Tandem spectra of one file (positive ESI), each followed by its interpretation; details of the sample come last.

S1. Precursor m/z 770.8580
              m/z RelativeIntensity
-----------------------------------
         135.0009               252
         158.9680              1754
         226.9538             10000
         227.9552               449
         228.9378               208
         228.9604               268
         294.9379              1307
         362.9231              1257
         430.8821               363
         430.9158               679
Reads as salt cluster ion (C11H7O18F6Na10+). Estimated probability 0.90. RT = 12.1 min

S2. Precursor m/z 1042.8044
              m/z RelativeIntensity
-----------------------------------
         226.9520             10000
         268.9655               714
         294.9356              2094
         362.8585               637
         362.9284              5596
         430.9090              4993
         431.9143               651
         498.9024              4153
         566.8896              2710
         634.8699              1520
Reads as salt cluster ion (C15H13O28F3Na15+). Estimated probability 0.95. RT = 11.6 min

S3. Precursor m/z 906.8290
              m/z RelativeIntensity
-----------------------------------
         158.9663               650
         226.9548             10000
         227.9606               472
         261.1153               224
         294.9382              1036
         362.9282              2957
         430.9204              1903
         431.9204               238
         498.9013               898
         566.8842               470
Reads as salt cluster ion (C13H13O26Na14+). Estimated probability 0.90. RT = 11.6 min

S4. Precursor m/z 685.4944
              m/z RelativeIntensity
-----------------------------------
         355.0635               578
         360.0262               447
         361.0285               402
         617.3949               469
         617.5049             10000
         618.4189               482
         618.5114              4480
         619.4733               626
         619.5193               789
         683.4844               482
Reads as siloxane background ion. A better scan would help confirm this. Estimated probability 0.93. RT = 10.3 min

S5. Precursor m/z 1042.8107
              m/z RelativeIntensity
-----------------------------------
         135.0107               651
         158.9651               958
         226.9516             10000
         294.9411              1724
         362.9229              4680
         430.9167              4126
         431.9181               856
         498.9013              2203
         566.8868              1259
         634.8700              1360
Reads as salt cluster ion (C15H13O28F3Na15+). Estimated probability 0.95. RT = 11.7 min

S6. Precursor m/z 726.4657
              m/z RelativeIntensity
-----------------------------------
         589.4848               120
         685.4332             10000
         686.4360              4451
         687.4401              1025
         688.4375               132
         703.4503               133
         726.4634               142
Composition C32H74NO12P2+; not identified further. Another ion of the same compound would help confirm this. RT = 9.8 min

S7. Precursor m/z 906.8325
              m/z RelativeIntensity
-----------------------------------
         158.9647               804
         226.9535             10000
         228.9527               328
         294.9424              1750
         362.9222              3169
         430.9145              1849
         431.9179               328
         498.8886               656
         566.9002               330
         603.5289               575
Reads as salt cluster ion (C13H13O26Na14+). A better scan would help confirm this. Estimated probability 0.88. RT = 12.2 min

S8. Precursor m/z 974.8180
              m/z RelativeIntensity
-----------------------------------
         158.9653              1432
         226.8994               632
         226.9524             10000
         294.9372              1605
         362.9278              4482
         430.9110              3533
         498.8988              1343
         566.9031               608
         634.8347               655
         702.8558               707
Reads as salt cluster ion (C14H14O28Na15+). Estimated probability 0.65. RT = 10.6 min

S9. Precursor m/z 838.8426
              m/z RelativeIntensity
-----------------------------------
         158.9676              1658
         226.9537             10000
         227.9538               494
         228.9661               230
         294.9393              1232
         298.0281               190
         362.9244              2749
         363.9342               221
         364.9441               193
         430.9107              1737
Reads as salt cluster ion (C12H8O20F6Na11+). Estimated probability 0.89. RT = 11.7 min

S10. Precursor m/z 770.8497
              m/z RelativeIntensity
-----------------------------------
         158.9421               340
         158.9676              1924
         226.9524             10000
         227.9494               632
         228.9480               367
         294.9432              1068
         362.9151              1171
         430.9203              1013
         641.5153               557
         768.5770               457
Reads as salt cluster ion (C11H7O18F6Na10+). Estimated probability 0.90. RT = 10.0 min

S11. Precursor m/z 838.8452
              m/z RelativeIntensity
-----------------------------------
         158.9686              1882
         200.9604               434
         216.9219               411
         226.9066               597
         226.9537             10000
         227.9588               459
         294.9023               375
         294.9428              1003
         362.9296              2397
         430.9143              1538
Reads as salt cluster ion (C12H8O20F6Na11+). Estimated probability 0.89. RT = 10.1 min

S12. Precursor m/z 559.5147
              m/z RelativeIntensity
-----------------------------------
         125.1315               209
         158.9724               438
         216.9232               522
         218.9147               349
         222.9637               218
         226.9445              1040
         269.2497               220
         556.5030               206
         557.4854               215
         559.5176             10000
Reads as inorganic or metal-containing ion. A better scan would help confirm this. Estimated probability 0.78. RT = 9.8 min

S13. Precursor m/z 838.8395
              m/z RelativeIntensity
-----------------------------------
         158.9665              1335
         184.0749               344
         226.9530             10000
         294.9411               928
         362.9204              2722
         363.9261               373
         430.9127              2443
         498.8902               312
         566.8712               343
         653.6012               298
Reads as salt cluster ion (C12H8O20F6Na11+). Estimated probability 0.89. RT = 12.3 min

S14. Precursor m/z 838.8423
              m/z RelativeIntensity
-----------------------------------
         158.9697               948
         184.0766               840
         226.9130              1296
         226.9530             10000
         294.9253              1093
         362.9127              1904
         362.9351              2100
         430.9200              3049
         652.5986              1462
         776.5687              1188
Reads as salt cluster ion (C12H8O20F6Na11+). A better scan would help confirm this. Estimated probability 0.88. RT = 12.3 min

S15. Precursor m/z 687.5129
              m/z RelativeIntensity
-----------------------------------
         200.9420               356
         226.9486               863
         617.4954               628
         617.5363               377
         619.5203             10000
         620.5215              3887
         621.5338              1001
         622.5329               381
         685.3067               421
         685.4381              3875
Reads as inorganic or metal-containing ion. Estimated probability 0.80. RT = 10.8 min

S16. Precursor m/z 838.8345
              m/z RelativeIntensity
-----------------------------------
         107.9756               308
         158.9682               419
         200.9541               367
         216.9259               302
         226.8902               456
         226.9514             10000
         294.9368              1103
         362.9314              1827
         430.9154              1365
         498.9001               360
Reads as salt cluster ion (C12H8O20F6Na11+). Estimated probability 0.89. RT = 10.0 min

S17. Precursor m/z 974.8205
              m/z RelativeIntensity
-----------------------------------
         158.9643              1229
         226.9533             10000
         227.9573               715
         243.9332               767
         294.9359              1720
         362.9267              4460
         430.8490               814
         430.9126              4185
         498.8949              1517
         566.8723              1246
Ion formula probably C63H108NO6+. A better scan would help confirm this. Much of the strong signal is not assigned to this ion. RT = 11.1 min

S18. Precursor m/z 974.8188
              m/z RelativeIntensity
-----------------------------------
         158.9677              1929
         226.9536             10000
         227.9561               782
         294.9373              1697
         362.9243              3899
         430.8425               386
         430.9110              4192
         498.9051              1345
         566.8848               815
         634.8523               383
Reads as salt cluster ion (C14H14O28Na15+). Estimated probability 0.65. RT = 12.2 min

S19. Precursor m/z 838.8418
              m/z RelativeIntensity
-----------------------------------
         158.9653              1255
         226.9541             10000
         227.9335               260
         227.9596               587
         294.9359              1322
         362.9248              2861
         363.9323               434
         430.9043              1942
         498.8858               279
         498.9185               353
Reads as salt cluster ion (C12H8O20F6Na11+). Estimated probability 0.89. RT = 11.2 min

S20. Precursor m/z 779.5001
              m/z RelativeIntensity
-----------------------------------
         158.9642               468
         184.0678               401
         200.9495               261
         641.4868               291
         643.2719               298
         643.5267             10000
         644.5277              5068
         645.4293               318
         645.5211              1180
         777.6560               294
Ion formula probably C42H77KO8P+. Another ion of the same compound would help confirm this. Estimated probability 0.51. RT = 10.3 min

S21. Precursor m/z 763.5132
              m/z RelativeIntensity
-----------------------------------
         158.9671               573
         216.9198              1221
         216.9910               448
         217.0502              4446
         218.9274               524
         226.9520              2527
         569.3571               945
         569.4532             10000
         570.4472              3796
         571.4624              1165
Tentatively the lipid PE 38:7 (C43H72NO8P, [M+H]+). The selected precursor is its M+1 isotope peak. Estimated probability 0.67. RT = 10.1 min

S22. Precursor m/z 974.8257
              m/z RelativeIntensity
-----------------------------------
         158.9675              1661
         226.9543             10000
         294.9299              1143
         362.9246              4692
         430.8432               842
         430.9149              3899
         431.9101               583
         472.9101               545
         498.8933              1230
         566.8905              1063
Reads as salt cluster ion (C14H14O28Na15+). Estimated probability 0.65. RT = 11.7 min

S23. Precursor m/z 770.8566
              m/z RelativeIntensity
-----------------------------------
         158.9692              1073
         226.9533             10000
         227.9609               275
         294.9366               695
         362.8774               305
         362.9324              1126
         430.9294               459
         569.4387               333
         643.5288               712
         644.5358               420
Reads as salt cluster ion (C11H7O18F6Na10+). Estimated probability 0.90. RT = 10.5 min

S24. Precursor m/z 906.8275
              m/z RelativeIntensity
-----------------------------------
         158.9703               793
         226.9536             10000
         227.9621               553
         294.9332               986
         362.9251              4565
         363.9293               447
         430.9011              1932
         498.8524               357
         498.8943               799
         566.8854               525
Reads as salt cluster ion (C13H13O26Na14+). A better scan would help confirm this. Estimated probability 0.88. RT = 11.2 min

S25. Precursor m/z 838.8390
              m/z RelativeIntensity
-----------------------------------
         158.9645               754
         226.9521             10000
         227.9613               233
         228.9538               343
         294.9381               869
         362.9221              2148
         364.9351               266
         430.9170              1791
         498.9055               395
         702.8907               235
Reads as salt cluster ion (C12H8O20F6Na11+). Estimated probability 0.89. RT = 10.7 min

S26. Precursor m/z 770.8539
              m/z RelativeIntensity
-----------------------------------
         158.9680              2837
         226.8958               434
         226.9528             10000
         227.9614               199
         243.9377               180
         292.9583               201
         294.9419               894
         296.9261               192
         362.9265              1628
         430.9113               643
Reads as salt cluster ion (C11H7O18F6Na10+). Estimated probability 0.90. RT = 11.6 min

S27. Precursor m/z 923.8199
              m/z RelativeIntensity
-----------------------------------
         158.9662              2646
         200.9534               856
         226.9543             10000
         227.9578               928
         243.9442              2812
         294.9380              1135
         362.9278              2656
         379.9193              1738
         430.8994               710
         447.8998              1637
Reads as salt cluster ion (C13H16NO24Na12K2+). A better scan would help confirm this. Estimated probability 0.74. RT = 12.1 min

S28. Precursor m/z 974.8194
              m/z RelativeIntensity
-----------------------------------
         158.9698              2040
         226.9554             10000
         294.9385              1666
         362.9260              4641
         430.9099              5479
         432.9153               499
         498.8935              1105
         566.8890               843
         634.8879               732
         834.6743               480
Ion formula probably C63H108NO6+. A better scan would help confirm this. Much of the strong signal is not assigned to this ion. RT = 11.2 min

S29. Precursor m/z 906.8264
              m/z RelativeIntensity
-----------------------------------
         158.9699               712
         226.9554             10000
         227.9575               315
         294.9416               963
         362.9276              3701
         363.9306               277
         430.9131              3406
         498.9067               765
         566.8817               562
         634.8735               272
Reads as salt cluster ion (C13H13O26Na14+). Estimated probability 0.90. RT = 12.2 min

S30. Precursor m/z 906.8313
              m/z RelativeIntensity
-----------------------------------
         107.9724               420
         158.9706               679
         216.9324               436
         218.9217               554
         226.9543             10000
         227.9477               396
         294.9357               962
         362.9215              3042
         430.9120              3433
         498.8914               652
Reads as salt cluster ion (C13H13O26Na14+). A better scan would help confirm this. Estimated probability 0.88. RT = 10.5 min

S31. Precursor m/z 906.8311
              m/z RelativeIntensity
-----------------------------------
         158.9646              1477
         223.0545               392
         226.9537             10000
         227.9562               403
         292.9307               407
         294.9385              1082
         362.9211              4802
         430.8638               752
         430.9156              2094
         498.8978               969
Reads as salt cluster ion (C13H13O26Na14+). A better scan would help confirm this. Estimated probability 0.88. RT = 10.6 min

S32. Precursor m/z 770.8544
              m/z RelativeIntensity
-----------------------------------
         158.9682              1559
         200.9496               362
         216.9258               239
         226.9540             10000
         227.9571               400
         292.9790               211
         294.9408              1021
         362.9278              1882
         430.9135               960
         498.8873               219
Reads as salt cluster ion (C11H7O18F6Na10+). A better scan would help confirm this. Estimated probability 0.88. RT = 10.1 min

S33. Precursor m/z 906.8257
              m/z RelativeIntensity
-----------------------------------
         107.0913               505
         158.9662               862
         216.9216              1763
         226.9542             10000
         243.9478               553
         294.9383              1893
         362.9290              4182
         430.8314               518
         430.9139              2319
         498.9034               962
Reads as salt cluster ion (C13H13O26Na14+). Estimated probability 0.90. RT = 10.5 min

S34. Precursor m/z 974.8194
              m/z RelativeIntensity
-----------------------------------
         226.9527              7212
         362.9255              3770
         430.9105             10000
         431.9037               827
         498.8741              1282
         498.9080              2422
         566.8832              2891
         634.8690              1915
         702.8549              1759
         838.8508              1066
Reads as salt cluster ion (C14H14O28Na15+). Estimated probability 0.65. RT = 12.3 min

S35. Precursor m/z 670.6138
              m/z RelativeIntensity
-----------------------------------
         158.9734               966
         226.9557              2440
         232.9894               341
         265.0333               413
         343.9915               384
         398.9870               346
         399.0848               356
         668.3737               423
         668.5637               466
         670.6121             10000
Ion formula probably C42H81NNaO3+. Another ion of the same compound would help confirm this. RT = 11.5 min

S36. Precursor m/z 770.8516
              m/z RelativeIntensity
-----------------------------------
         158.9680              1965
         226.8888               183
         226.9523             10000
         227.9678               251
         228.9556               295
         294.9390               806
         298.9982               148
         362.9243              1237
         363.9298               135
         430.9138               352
Reads as salt cluster ion (C11H7O18F6Na10+). Estimated probability 0.90. RT = 12.1 min

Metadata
Source given for the study: animalia
Instrument: maXis
Preparation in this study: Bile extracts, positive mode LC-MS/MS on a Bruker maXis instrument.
Material: bile
Method: positive mode LC-MS/MS, maXis
Data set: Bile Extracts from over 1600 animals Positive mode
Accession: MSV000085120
